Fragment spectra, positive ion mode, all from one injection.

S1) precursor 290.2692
strong (>30%): 242.248 [C15H32NO+ (loss of CH4O2)] 290.269 [C16H36NO3+ precursor]
medium (5-30%): 88.076 [C4H10NO+] 118.086 [C5H12NO2+ (loss of C11H24O)] 243.249
weak (<5%): 74.061 122.082 244.255 272.260
Call: Ion C16H36NO3+, likely [M+H]+ of C16H35NO3; structure open. Class: Organonitrogen compounds. Estimated probability 0.81. Retention time: 350 s.
Ranked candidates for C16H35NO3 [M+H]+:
  N,N-bis(2-hydroxyethyl)dodecan-1-amine oxide, CCCCCCCCCCCC[N+]([O-])(CCO)CCO 0.46
  not listed 0.54

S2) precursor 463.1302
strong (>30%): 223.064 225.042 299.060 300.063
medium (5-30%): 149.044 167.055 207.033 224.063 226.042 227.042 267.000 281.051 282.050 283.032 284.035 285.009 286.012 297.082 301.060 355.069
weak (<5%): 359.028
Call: Formula: undetermined. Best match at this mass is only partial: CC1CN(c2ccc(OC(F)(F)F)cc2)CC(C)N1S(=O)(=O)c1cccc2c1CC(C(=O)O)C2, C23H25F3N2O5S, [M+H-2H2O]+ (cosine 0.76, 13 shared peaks). Retention time: 496 s.

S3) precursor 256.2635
strong (>30%): 256.264 [C16H34NO+ precursor]
medium (5-30%): 88.078 102.092 [C5H12NO+ (loss of C11H22)] 116.108
weak (<5%): 74.060 [C3H8NO+ (loss of C13H26)] 130.124 186.185 [C11H24NO+ (loss of C5H10)]
Call: Likely Palmitamide, CCCCCCCCCCCCCCCC(N)=O or a close isomer (C16H33NO, [M+H]+). Class: Fatty Acyls. Estimated probability 0.75. Retention time: 499 s.
Ranked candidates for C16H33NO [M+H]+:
  Palmitamide, CCCCCCCCCCCCCCCC(N)=O 0.75
  not listed 0.25

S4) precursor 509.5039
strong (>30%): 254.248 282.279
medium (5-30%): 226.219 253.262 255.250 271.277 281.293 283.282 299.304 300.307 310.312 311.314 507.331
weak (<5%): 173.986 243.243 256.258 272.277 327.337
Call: Formula candidates: C32H65N2O2+, score 0.45. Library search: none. Retention time: 670 s.

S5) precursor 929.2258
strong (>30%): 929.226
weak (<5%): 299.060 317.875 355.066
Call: Likely siloxane background ion. A better scan would help confirm this. Estimated probability 0.93. Retention time: 683 s.

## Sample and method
Mass spectrometer: maXis
This injection: method: C18 reverse phase UHPLC, maXis Impact HD, ESI positive; run type: blank
Dataset: Sytem wide MS class 2018 Food group 3 coffee
Accession: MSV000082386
